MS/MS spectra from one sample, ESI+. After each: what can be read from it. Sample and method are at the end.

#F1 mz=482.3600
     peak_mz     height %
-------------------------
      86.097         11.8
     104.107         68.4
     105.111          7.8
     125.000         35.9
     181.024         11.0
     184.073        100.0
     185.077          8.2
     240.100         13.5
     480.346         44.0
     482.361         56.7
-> Probably LPC O-16:0, C24H52NO6P, as [M+H]+. Retention 7.2 min.
Assigned peaks: 482.361 C24H53NO6P+ (precursor); 240.100 C8H19NO5P+; 184.073 C5H15NO4P+; 125.000 C2H6O4P+; 104.107 C5H14NO+; 86.097 C5H12N+

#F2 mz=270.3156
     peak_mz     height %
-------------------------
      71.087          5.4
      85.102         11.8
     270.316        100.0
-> Ion formula C18H40N+; adduct and structure open. Likely class: Organonitrogen compounds. Retention 7.8 min.
Assigned peaks: 270.316 C18H40N+ (precursor); 85.102 C6H13+

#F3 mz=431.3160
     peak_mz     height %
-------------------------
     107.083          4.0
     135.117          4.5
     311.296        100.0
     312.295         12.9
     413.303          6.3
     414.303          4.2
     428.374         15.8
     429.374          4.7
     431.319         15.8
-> Ranked ion formulas (unconfirmed): C27H43O4+ 0.91. Top candidate: [M+H]+ of C27H42O4. If C27H43O4+: fragment formulas: 413.303 C27H41O3+, 311.296 C20H39O2+, 135.117 C10H15+. Retention 8.0 min.

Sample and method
Source given for the study: food metagenome
MS platform: maXis
Preparation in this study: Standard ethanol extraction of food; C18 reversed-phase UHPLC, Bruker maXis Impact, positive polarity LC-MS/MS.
This injection: extract: ethanol; material: Mushrooms_cooked_from_fresh_NS_as_to_fat_added_in_cooking; method: C18 RP-UHPLC, maXis Impact, positive LC-MS/MS
Dataset: GFOP - Food - Plate13 complex
Accession: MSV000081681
